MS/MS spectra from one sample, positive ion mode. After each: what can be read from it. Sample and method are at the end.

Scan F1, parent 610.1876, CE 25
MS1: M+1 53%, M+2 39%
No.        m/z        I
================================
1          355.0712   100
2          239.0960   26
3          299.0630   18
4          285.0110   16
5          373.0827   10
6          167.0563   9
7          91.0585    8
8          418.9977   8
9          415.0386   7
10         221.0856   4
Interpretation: Likely siloxane background ion. Retention time: 6.2 min.

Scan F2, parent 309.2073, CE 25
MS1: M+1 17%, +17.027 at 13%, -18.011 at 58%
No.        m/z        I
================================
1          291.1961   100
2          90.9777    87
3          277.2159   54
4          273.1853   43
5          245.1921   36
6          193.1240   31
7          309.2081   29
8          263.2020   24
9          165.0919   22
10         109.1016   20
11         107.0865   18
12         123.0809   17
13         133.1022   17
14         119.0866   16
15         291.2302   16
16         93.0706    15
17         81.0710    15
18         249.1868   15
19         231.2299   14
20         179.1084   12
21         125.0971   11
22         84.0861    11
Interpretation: Ion formula C18H29O4+; adduct and structure open. Retention time: 6.2 min.

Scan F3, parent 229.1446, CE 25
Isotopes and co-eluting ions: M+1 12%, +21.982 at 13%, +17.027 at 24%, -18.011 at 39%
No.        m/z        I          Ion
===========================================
1          109.1020   100        C8H13+
2          229.1440   91         C12H21O4+ precursor
3          173.1182   32         C9H17O3+
4          137.0601   23
5          123.0813   19         C8H11O+
6          187.0974   18         C9H15O4+
7          169.0872   14         C9H13O3+
8          151.0760   14         C9H11O2+
9          155.1077   13         C9H15O2+
10         109.0655   13         C7H9O+
11         95.0865    13         C7H11+
12         119.0866   12         C9H11+
13         81.0708    11         C6H9+
14         127.0754   8
15         155.0709   7          C8H11O3+
16         147.1172   7          C11H15+
17         137.0976   7          C9H13O+
18         173.0820   7          C8H13O4+
19         165.0910   6
20         110.9307   6
21         189.8578   5
22         141.0916   5          C8H13O2+
Interpretation: Ion C12H21O4+, likely [M+H]+ of C12H20O4; structure open. Retention time: 6.2 min.

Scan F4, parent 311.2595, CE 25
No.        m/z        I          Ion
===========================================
1          275.2008   100
2          293.2121   98
3          164.9212   63
4          81.0707    54         C6H9+
5          109.1023   54         C8H13+
6          95.0865    54         C7H11+
7          279.2338   37         C18H31O2+
8          123.1178   34         C9H15+
9          121.1022   33         C9H13+
10         311.2588   30         C19H35O3+ precursor
11         265.2155   26
12         141.1276   26
13         247.2065   25
14         107.0867   24         C8H11+
15         233.2281   24         C17H29+
16         161.1329   23         C12H17+
17         251.2018   22         C16H27O2+
18         125.0968   20         C8H13O+
19         135.1177   19         C10H15+
20         83.0865    17         C6H11+
21         127.1127   17         C8H15O+
22         261.2199   17
Interpretation: Ion formula C19H35O3+; adduct and structure open. A better scan would help confirm this. The spectrum may be mixed. Retention time: 6.2 min.

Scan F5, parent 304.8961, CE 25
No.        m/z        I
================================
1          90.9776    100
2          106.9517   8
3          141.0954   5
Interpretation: Likely inorganic or metal-containing ion. A better scan would help confirm this. Retention time: 6.2 min.

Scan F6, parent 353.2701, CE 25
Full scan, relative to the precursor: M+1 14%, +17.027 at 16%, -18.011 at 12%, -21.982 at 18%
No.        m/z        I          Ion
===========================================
1          353.2728   100        C21H37O4+ precursor
2          95.0863    56         C7H11+
3          279.2337   50         C18H31O2+
4          109.1019   45         C8H13+
5          183.1383   32
6          81.0710    30         C6H9+
7          97.1018    29         C7H13+
8          158.9653   28
9          80.9487    27
10         251.2382   26         C17H31O+
11         121.1024   26         C9H13+
12         90.9777    23
13         217.0820   22
14         312.3255   22
15         135.1174   22         C10H15+
16         293.2154   21
17         110.0980   17
Interpretation: Tentatively the lipid MG 18:3 (C21H36O4, [M+H]+). Retention time: 6.2 min.

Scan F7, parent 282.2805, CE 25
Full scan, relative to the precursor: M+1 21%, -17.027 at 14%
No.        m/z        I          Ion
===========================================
1          282.2802   100        C18H36NO+ precursor
2          247.2422   20
3          265.2529   19
4          214.0075   19
5          97.1022    15         C7H13+
6          95.0867    12         C7H11+
7          83.0864    12         C6H11+
8          135.1176   11         C10H15+
9          90.9776    11
10         81.0709    10         C6H9+
11         149.1332   9          C11H17+
12         111.1177   9          C8H15+
13         109.1019   9          C8H13+
14         114.0923   8          C6H12NO+
15         264.2038   7
16         163.1494   6
17         111.0819   6          C7H11O+
18         97.0656    6          C6H9O+
19         121.1020   6          C9H13+
20         229.8311   5
21         177.1654   5
22         142.1238   5          C8H16NO+
Interpretation: Ion formula C18H36NO+; adduct and structure open. Class: Fatty Acyls. Retention time: 6.2 min.

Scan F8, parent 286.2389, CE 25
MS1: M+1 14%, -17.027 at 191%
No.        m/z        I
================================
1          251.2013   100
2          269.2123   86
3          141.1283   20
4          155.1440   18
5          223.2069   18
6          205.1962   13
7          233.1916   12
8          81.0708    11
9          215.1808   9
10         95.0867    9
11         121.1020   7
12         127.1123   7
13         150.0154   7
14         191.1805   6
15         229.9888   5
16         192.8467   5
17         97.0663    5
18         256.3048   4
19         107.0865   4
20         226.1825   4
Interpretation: Ion C16H32NO3+, likely [M+NH4]+ of C16H28O3; structure open. Retention time: 6.2 min.

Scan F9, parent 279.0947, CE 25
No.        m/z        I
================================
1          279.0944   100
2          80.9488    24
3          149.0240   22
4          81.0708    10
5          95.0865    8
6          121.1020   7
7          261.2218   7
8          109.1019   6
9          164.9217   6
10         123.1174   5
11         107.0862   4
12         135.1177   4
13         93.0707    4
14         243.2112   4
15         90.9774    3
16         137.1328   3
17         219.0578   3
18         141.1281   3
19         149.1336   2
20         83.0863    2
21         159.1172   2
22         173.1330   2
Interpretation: Tentative composition C18H16OP+. A better scan would help confirm this. The spectrum may be mixed. Retention time: 6.2 min.

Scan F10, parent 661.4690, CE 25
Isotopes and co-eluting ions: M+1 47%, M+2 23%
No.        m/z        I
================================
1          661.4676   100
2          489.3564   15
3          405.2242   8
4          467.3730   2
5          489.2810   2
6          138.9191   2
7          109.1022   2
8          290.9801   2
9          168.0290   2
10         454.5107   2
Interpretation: Ion formula C37H66NaO8+; adduct and structure open. A better scan would help confirm this. Retention time: 6.3 min.

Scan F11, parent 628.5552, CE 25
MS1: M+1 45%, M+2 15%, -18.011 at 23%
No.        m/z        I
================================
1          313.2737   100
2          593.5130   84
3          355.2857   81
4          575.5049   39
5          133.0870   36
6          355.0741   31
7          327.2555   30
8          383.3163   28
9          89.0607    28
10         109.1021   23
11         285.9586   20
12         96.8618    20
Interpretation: Ion formula C37H74NO6+; adduct and structure open. A better scan would help confirm this. Retention time: 6.3 min.

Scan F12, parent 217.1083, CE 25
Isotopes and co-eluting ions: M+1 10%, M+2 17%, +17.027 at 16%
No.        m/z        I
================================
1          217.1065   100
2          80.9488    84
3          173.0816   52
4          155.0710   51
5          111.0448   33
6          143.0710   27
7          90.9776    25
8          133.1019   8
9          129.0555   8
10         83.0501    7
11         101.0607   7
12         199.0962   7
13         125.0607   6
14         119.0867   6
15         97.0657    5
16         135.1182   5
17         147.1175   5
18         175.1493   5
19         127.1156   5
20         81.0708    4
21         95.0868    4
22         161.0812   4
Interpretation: By mass alone: 129.0555 C6H9O3+, 125.0607 C7H9O2+, 111.0448 C6H7O2+, 101.0607 C5H9O2+, 97.0657 C6H9O+, 95.0868 C7H11+, 83.0501 C5H7O+, 81.0708 C6H9+. Retention time: 6.3 min.

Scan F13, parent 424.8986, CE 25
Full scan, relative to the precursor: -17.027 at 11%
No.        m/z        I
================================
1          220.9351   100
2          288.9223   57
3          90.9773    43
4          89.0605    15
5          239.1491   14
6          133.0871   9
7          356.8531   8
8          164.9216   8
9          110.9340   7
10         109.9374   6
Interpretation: By mass alone: 133.0871 C6H13O3+, 89.0605 C4H9O2+. Retention time: 6.3 min.

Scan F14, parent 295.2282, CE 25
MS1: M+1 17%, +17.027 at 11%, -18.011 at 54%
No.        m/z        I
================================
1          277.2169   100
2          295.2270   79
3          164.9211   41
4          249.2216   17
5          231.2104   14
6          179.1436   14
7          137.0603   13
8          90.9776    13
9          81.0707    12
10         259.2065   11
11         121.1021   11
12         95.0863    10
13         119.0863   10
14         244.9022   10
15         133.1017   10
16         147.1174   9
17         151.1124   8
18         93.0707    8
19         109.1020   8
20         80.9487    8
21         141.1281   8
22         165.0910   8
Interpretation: By mass alone: 121.1021 C9H13+, 119.0863 C9H11+, 109.1020 C8H13+, 95.0863 C7H11+, 93.0707 C7H9+, 81.0707 C6H9+. Retention time: 6.3 min.

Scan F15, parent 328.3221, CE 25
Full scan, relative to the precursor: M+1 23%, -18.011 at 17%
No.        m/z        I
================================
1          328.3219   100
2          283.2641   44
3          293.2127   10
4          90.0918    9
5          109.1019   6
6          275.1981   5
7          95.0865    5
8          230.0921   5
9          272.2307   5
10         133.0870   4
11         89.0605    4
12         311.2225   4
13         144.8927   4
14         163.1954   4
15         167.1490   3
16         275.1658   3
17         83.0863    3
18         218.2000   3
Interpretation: Tentative composition C20H42NO2+. The call may need more than this one scan. Retention time: 6.3 min.

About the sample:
Species: Mus musculus
Instrument: Thermo Q Exactive Plus Orbitrap
This injection: genotype: wild type; treatment: normal diet; material: liver; time: 16 weeks; method: positive mode, reversed phase C18; chromatography: Reversed phase; ACQUITY UPLC CSH C18 (100 x 2.1mm,1.7um)
Data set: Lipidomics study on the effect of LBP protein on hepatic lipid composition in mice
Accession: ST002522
